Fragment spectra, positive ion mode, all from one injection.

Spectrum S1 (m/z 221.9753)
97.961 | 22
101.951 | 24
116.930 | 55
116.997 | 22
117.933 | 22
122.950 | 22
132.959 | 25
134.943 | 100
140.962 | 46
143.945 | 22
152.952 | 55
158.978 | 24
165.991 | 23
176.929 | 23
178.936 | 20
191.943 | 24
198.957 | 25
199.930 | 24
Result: Likely inorganic or metal-containing ion. It comes off at 150 s.

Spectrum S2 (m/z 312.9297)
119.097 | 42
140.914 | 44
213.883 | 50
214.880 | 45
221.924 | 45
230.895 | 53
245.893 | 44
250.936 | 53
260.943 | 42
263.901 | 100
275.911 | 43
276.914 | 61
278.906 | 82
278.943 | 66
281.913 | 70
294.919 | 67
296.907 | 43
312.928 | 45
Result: Likely inorganic or metal-containing ion. It comes off at 151 s.

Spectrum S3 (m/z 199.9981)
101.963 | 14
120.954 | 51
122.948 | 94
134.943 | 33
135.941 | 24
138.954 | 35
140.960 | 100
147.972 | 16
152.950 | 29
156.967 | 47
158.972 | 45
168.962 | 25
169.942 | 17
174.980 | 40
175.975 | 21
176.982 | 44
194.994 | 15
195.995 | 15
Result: Likely inorganic or metal-containing ion. It comes off at 152 s.

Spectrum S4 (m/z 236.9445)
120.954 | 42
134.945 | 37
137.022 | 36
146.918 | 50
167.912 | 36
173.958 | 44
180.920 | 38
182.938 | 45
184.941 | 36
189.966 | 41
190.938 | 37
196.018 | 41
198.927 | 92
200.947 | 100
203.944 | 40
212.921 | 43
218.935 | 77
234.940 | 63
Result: Likely inorganic or metal-containing ion. It comes off at 153 s.

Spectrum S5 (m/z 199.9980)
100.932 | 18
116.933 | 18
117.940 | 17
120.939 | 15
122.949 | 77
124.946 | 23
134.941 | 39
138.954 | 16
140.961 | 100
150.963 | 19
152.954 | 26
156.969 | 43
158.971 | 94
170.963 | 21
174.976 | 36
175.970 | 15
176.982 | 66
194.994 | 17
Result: Likely inorganic or metal-containing ion. It comes off at 155 s.

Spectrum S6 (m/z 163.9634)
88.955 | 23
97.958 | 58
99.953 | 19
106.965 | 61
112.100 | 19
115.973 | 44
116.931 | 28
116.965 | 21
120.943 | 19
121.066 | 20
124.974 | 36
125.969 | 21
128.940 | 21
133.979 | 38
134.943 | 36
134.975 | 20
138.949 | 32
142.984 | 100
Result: Likely inorganic or metal-containing ion. It comes off at 156 s.

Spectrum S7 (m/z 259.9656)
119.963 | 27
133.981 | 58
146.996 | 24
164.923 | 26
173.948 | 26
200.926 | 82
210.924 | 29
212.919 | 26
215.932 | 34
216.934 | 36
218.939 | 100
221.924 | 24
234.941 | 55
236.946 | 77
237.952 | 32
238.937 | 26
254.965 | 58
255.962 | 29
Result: Likely inorganic or metal-containing ion. It comes off at 156 s.

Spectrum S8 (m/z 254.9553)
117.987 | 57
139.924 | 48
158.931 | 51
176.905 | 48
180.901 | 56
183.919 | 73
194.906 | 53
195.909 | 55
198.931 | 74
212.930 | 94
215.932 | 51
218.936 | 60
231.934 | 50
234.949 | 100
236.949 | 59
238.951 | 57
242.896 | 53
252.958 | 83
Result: Likely inorganic or metal-containing ion. It comes off at 158 s.

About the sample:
Organism: Homo sapiens
Acquired on: maXis
Preparation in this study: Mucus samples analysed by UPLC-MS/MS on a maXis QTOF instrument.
Run details: material: sinus mucus
Dataset: CF sinusitis samples
